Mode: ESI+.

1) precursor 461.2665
  95.085[3] <C7H11+>
  109.101[2] <C8H13+>
  148.997[21] <C2H7NaO4P+>
  155.012[2]
  176.994[3]
  200.988[2]
  223.035[12]
  313.275[27] <C19H37O3+ loss of C2H6NaO4P>
  314.282[8]
  315.286[2]
  335.261[2]
  337.272[2] <C19H38NaO3+ loss of C2H5O4P>
  353.265[8] <C19H38NaO4+ loss of C2H5O3P>
  354.273[2]
  415.220[2] <C19H37NaO6P+ loss of C2H6O>
  443.257[3] <C21H41NaO6P+ loss of H2O>
  444.267[2]
  461.266[100] <precursor>
ID: Tentatively CCCCCCCCCCCCCCCC(=O)OCC(O)COP(=O)(O)OCC or a related isomer (C21H43O7P, [M+Na]+). Class: Glycerophospholipids. Estimated probability 0.67. tR 7.9 min.
Candidates for C21H43O7P [M+Na]+, with the chance of each: CCCCCCCCCCCCCCCC(=O)OCC(O)COP(=O)(O)OCC (0.67); something else (0.33)

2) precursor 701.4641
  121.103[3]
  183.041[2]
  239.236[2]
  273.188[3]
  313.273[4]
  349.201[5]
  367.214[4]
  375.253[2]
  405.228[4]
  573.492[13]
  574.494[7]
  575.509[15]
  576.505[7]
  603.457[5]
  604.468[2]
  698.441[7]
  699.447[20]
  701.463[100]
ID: By mass alone: 121.103 C9H13+. tR 8.2 min.

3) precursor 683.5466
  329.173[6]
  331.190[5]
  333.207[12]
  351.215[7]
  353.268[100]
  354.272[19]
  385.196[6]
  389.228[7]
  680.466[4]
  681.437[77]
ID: Composition C38H76NaO8+; not identified further. This scan alone may not settle the call. tR 8.5 min.

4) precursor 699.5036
  121.101[10] <C9H13+>
  135.120[13]
  183.041[20] <C5H12O5P+>
  239.238[19] <C16H31O+>
  263.237[10] <C18H31O+>
  313.277[29] <C19H37O3+>
  314.278[8]
  317.248[12] <C21H33O2+>
  335.257[9] <C21H35O3+>
  337.278[11]
  539.453[8]
  573.492[92] <C37H65O4+ loss of C2H7O4P>
  574.491[43]
  575.507[100] <C37H67O4+ loss of C2H5O4P>
  576.509[47]
  696.426[10]
  696.474[18]
  697.448[16]
ID: Likely CCC=CCC=CCC=CCCCCCCCC(=O)OC(COC(=O)CCCCCCCCCCCCCCC)COP(=O)(O)OCC or a close isomer (C39H71O8P, [M+H]+). Class: Glycerophospholipids. Estimated probability 0.90. tR 8.7 min.
Candidates for C39H71O8P [M+H]+, with the chance of each: CCC=CCC=CCC=CCCCCCCCC(=O)OC(COC(=O)CCCCCCCCCCCCCCC)COP(=O)(O)OCC (0.32); something else (0.68)

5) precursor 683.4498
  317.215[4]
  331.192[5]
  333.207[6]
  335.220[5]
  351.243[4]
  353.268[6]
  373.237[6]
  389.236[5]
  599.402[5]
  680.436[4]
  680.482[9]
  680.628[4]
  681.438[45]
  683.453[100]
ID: Ion formula probably C39H64NaO8+. This scan alone may not settle the call. tR 8.4 min.

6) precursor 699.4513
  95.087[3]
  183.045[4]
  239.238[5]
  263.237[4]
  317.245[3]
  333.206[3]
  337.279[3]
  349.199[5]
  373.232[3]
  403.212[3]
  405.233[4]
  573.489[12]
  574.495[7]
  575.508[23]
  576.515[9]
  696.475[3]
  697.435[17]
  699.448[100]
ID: By mass alone: 95.087 C7H11+. Tentative formulas, best first: C38H69O7P2+ 0.18. tR 8.0 min.

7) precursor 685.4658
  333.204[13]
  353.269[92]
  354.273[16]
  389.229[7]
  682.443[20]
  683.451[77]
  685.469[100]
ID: Tentative formulas, best first: C39H66NaO8+ 0.10. tR 8.4 min.

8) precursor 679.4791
  109.103[2]
  145.105[2]
  273.188[2]
  275.202[2] <C18H27O2+>
  313.274[3] <C19H37O3+>
  317.210[3]
  329.174[3]
  333.201[2] <C18H30NaO4+>
  335.262[5]
  349.203[3] <C20H29O5+>
  367.210[11]
  368.209[3]
  387.214[2]
  423.233[9] <C21H36NaO7+>
  676.448[4]
  677.416[3]
  677.469[14]
  679.480[100] <precursor>
ID: Ion formula probably C37H68NaO9+. This scan alone may not settle the call. Estimated probability 0.63. tR 8.7 min.

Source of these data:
Source given for the study: food metagenome
MS platform: maXis
Preparation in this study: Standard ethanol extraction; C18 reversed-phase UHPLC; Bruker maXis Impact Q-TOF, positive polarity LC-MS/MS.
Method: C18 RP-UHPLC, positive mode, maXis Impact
Treatment: raw
Material: cauliflower
Extract: ethanol
Project: GFOP - Food - Plate12 fruit vegetable
Keywords: Global FoodOmics, food, fruit, vegetable, GFOP, metabolome
Accession: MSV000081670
